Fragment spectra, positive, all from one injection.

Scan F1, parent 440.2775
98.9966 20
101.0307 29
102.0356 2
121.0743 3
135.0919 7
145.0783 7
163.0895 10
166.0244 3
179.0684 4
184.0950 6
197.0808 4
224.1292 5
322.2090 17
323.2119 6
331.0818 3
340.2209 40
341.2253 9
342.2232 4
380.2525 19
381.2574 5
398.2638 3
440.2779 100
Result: Fragments with one fitting formula: 166.0244 C6H4N3O3+, 135.0919 C8H11N2+. Observed at 178 s.

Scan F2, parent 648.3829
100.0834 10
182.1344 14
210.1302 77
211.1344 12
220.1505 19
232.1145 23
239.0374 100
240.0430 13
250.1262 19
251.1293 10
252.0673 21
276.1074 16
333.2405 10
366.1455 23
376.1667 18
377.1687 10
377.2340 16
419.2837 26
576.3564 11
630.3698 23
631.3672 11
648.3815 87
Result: Precursor loses H2O to 630.3698. Observed at 180 s.

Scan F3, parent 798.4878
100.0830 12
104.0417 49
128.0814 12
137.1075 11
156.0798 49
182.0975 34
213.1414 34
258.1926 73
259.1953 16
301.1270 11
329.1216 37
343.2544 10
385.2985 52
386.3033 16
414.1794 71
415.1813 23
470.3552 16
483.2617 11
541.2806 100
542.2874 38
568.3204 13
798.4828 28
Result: Fragments with one fitting formula: 137.1075 C8H13N2+, 128.0814 C5H10N3O+. Observed at 200 s.

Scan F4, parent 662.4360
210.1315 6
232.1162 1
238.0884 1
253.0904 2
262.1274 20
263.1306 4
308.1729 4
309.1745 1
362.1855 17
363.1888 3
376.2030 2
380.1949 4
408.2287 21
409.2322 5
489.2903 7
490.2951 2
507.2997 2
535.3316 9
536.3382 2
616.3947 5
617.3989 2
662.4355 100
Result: Precursor loses C2H6O to 616.3947. Observed at 234 s.

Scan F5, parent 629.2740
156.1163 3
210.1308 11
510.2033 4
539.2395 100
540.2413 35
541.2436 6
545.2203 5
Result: C36H38N4NaO5+; most likely C36H38N4O5 as [M+Na]+. No structure assigned. Estimated probability 0.73. Observed at 302 s.

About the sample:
Sample origin: Moorena bouillonii
Instrument: impact HD
Study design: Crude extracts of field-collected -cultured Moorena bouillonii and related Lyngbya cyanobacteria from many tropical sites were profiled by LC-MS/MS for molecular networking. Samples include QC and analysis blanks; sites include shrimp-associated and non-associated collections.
Material: cyanobacterial biomass
Setting: Palmyra Atoll
Extract: dichloromethane-methanol (2:1)
Shrimp association: shrimp
Latitude and longitude as deposited: 5.88 N, 162.10 W
Data set: Moorena bouillonii extracts
Tags: Cyanobacterium, Moorena bouillonii
